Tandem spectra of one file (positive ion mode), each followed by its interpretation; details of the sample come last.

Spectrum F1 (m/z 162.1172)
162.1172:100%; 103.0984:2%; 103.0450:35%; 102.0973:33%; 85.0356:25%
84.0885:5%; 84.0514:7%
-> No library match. Formula: undetermined. Precursor loses C3H9N to 103.0450, C2H4O2 to 102.0973. Retention time: 15 s.

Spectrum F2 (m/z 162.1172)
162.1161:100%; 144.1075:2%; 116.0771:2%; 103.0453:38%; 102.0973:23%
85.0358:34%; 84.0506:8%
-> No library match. Formula: undetermined. Precursor loses C3H9N to 103.0453, C2H4O2 to 102.0973. Retention time: 16 s.

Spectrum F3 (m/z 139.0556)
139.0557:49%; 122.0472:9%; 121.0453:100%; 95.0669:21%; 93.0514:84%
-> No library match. Formula: undetermined. Precursor loses H2O to 121.0453, CO2 to 95.0669, CH2O2 to 93.0514. Retention time: 17 s.

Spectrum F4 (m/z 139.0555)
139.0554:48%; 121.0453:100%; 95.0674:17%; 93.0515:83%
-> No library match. Formula: undetermined. Precursor loses H2O to 121.0453, CO2 to 95.0674, CH2O2 to 93.0515. Retention time: 19 s.

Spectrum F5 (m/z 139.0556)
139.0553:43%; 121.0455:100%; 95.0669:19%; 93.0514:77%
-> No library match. Formula: undetermined. Precursor loses H2O to 121.0455, CO2 to 95.0669, CH2O2 to 93.0514. Retention time: 19 s.

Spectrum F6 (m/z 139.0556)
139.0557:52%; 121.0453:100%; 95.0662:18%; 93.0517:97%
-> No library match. Formula: undetermined. Precursor loses H2O to 121.0453, CO2 to 95.0662, CH2O2 to 93.0517. Retention time: 21 s.

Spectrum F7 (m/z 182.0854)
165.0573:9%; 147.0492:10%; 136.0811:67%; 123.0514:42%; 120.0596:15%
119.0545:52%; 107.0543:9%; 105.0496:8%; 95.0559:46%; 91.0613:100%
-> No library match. Formula: undetermined. Precursor loses H2O + NH3 to 147.0492, CH2O2 to 136.0811. Retention time: 21 s.

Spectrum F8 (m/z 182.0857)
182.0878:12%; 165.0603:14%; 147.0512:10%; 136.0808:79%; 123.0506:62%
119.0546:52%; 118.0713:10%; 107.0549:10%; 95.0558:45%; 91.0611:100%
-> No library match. Formula: undetermined. Precursor loses NH3 to 165.0603, CH2O2 to 136.0808, CH2O2 + H2O to 118.0713, C2H5NO2 to 107.0549. Retention time: 22 s.

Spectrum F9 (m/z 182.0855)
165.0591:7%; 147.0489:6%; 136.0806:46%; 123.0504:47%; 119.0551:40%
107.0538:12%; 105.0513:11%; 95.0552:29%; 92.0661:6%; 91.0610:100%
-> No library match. Formula: undetermined. Precursor loses CH2O2 to 136.0806, C2H5NO2 to 107.0538. Retention time: 24 s.

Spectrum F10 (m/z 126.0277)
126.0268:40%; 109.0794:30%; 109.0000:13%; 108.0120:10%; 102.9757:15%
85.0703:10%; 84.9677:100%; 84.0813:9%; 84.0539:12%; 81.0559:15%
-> Likely inorganic or metal-containing ion. This scan alone may not settle the call. Confidence 0.69. Retention time: 25 s.

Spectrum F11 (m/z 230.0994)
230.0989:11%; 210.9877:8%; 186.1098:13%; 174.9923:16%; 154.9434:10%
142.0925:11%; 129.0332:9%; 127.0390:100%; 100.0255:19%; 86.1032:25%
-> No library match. Formula: undetermined. Precursor loses CO2 to 186.1098. Retention time: 26 s.

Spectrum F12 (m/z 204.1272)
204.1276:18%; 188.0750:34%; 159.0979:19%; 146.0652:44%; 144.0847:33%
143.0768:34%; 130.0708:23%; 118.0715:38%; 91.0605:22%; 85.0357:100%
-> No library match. Formula: undetermined. Retention time: 31 s.

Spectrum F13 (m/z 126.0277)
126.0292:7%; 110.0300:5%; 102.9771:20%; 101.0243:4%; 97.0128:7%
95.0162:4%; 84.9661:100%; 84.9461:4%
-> Likely inorganic or metal-containing ion. Confidence 0.80. Retention time: 33 s.

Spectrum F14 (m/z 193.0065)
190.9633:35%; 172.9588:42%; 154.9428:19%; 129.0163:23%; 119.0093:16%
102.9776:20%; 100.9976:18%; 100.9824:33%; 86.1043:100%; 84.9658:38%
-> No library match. Formula: undetermined. Retention time: 36 s.

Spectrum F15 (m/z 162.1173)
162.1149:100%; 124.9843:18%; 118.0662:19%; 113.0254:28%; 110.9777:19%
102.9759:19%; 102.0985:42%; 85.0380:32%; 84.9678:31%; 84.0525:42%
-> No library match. Formula: undetermined. Fragments with one fitting formula: 118.0662 C8H8N+. Retention time: 36 s.

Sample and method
Organism: Mus musculus
MS platform: impact
Material: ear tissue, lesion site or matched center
Treatment: Leishmania major infection
Time: 8 weeks post-infection
Extract: aqueous (50% methanol)
Dataset: Leishmania major ear infection Apr 2017
